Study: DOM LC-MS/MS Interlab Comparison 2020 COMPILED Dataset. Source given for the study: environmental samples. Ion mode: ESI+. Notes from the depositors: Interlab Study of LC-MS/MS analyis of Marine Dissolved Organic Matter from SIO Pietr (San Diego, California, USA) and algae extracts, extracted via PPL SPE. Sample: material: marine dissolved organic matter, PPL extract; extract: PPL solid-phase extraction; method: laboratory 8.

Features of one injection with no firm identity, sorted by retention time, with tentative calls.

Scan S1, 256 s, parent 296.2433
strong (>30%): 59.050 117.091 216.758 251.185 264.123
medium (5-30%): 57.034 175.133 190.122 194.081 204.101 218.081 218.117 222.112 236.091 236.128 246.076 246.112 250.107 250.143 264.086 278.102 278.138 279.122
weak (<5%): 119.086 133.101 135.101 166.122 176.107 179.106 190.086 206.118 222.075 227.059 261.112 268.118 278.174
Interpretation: Best ion formula, uncertain: C14H34NO5+. Confidence 0.53.
Peak assignments: 251.185 C12H27O5+ loss of C2H7N; 135.101 C6H15O3+ loss of C8H19NO2; 117.091 C6H13O2+ loss of C8H21NO3; 59.050 C3H7O+; 57.034 C3H5O+

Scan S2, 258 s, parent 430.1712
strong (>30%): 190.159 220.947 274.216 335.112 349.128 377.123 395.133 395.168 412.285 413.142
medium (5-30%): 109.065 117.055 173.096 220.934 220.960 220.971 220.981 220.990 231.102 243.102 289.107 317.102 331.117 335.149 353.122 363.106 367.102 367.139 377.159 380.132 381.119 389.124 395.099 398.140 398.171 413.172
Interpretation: Ion formula C19H28NO10+; adduct and structure open. This scan alone may not settle the call.

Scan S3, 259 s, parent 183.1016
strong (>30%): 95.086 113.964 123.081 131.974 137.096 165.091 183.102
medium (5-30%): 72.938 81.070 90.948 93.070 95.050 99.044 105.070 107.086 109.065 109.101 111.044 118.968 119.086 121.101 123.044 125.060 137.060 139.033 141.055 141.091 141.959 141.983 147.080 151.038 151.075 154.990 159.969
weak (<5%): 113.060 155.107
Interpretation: C10H15O3+; most likely C10H14O3 as [M+H]+. No structure assigned. Confidence 0.77.
Peak assignments: 183.102 C10H15O3+ (precursor); 165.091 C10H13O2+ loss of H2O; 155.107 C9H15O2+ loss of CO; 151.075 C9H11O2+ loss of CH4O; 147.080 C10H11O+ loss of 2 H2O; 141.091 C8H13O2+ loss of C2H2O; 141.055 C7H9O3+ loss of C3H6; 137.096 C9H13O+ loss of CH2O2; 137.060 C8H9O2+ loss of C2H6O; 125.060 C7H9O2+ loss of C3H6O; 123.081 C8H11O+ loss of C2H4O2; 123.044 C7H7O2+ loss of C3H8O; 121.101 C9H13+ loss of CH2O3; 119.086 C9H11+ loss of CH2O2 + H2O; 113.060 C6H9O2+ loss of C4H6O; 111.044 C6H7O2+ loss of C4H8O; 109.101 C8H13+ loss of C2H2O3; 109.065 C7H9O+ loss of C3H6O2; 107.086 C8H11+ loss of C2H4O3; 105.070 C8H9+ loss of C2H6O3; 99.044 C5H7O2+ loss of C5H8O; 95.086 C7H11+ loss of C3H4O3; 95.050 C6H7O+ loss of C4H8O2; 93.070 C7H9+ loss of C3H6O3; 81.070 C6H9+ loss of C4H6O3
